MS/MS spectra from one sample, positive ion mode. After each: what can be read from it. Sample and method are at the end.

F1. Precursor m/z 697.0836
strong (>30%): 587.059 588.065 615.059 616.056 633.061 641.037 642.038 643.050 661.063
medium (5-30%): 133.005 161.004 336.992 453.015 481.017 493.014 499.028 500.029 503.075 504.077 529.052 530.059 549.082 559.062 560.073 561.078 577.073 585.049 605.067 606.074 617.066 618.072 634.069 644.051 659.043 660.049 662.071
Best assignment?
Precursor loses 2 H2O to 661.063, 3 H2O to 643.050. Formula: undetermined. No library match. tR 3.2 min.

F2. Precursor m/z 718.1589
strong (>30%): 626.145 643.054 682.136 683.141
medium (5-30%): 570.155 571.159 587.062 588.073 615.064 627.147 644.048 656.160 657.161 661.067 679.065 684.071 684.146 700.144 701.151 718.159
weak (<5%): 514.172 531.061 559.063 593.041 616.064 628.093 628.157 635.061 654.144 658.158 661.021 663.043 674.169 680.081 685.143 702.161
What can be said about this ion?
Precursor loses H2O to 700.144, 2 H2O to 682.136. Candidate ion formulas, none certain: C25H31F3N3O18+ 0.50. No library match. tR 4.1 min.

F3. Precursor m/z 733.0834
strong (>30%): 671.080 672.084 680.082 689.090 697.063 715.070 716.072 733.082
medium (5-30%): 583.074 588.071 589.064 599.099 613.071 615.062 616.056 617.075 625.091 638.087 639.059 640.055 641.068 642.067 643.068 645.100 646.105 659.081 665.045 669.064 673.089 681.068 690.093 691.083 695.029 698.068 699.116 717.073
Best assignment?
Precursor loses H2O to 715.070, 2 H2O to 697.063, CO2 to 689.090, CH2O2 + H2O to 669.064. Formula: undetermined. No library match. tR 3.3 min.

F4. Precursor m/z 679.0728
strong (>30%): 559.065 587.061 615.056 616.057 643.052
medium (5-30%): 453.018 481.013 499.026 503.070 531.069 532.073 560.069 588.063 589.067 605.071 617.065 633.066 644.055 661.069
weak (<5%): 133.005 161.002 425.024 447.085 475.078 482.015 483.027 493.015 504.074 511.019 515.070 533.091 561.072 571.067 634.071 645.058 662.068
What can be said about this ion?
C35H19O15+; most likely C35H18O15 as [M+H]+. No structure assigned. tR 4.1 min.
Candidates for C35H18O15 [M+H]+, with the chance of each: Norbadione A, O=C(O)C(=C1OC(=O)C(c2cc3c4c(c(O)cc(C5=C(O)C(=C(C(=O)O)c6ccc(O)cc6)OC5=O)c4c2)OC3=O)=C1O)c1ccc(O)cc1: 0.07; O=C(O)C(=C1OC(=O)C(c2cc3c4c(c(O)c(C5=C(O)C(=C(C(=O)O)c6ccc(O)cc6)OC5=O)cc4c2)OC3=O)=C1O)c1ccc(O)cc1: 0.03; other: 0.90
Peaks: m/z 605.071 C33H17O12+ loss of C2H2O3

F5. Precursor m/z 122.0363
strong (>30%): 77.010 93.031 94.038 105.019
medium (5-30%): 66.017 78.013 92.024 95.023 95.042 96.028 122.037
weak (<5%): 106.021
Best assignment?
Formula: undetermined. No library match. tR 1.2 min.

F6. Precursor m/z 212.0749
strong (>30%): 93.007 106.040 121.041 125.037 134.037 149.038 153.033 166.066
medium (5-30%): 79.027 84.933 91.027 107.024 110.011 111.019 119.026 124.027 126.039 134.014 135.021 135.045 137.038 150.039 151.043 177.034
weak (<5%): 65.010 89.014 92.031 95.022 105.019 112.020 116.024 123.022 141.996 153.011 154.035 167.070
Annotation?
Formula: undetermined. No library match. tR 0.5 min.

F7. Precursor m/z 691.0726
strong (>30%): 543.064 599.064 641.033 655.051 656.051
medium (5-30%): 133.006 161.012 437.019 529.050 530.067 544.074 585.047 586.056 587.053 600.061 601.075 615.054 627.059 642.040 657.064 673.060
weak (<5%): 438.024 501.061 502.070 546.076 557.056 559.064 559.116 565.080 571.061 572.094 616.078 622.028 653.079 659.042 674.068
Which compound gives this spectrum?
Precursor loses H2O to 673.060, 2 H2O to 655.051. Formula: undetermined. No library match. tR 3.2 min.

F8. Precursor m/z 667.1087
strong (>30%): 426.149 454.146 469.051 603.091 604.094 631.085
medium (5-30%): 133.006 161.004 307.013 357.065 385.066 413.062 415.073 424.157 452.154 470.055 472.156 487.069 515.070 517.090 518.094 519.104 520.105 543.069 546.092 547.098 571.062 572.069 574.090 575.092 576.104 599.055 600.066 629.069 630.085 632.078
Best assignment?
Precursor loses 2 H2O to 631.085, CH2O2 + H2O to 603.091. Formula: undetermined. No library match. tR 3.4 min.

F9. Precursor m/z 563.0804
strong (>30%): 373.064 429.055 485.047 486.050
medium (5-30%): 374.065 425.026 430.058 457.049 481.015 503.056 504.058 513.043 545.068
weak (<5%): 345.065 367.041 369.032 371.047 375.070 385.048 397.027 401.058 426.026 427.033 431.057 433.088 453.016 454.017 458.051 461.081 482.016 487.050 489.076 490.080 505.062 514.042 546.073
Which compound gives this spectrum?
Candidate ion formulas, none certain: C24H23N2O10S2+ 0.21; C20H20FN2O16+ 0.20. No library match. tR 3.8 min.

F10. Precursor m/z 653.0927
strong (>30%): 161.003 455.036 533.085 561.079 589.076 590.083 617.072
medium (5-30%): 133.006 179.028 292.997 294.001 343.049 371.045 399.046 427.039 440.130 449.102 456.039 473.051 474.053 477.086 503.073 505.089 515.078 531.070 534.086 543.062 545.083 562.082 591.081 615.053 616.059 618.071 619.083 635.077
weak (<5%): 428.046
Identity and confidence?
Precursor loses 2 H2O to 617.072, CH2O2 + H2O to 589.076. Formula: undetermined. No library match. tR 3.2 min.

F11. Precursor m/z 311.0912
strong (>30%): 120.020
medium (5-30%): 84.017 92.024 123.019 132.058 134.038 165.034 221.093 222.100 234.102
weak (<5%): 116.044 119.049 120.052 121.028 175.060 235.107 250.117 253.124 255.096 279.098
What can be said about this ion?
Small ions: 123.019 C5H3N2O2+, 92.024 C4H2N3+. Formula: undetermined. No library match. tR 2.4 min.

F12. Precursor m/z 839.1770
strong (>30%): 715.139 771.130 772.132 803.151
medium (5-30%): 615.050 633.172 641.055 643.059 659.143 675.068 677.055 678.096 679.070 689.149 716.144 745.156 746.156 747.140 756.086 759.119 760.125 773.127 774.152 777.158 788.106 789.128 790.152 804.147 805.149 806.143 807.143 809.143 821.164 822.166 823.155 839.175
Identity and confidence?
Precursor loses H2O to 821.164, 2 H2O to 803.151. Formula: undetermined. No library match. tR 3.2 min.

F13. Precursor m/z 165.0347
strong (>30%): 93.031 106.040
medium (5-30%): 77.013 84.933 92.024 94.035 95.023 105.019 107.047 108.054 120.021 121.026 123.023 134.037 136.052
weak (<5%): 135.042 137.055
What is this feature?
Small ions: 106.040 C5H4N3+. Formula: undetermined. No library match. tR 2.6 min.

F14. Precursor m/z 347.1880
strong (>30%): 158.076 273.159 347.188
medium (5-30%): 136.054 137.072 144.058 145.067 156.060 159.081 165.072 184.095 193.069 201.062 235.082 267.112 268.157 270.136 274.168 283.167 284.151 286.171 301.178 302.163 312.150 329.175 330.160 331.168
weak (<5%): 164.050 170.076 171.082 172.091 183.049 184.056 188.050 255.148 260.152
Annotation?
Precursor loses NH3 to 330.160, H2O + NH3 to 312.150. Formula: undetermined. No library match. tR 3.1 min.

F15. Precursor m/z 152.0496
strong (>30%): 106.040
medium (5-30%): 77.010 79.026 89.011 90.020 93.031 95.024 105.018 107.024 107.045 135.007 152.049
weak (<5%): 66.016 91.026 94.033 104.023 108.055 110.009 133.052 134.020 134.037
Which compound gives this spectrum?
Formula: undetermined. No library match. tR 0.4 min.

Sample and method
Organism: Pisolithus arhizus
MS platform: impact HD
This injection: setting: wild collected, mushroom festival, rural; material: mushroom fruiting body tissue; extract: methanol
Study: Mount Pisgah Mushrooms 2019 Samples
Accession: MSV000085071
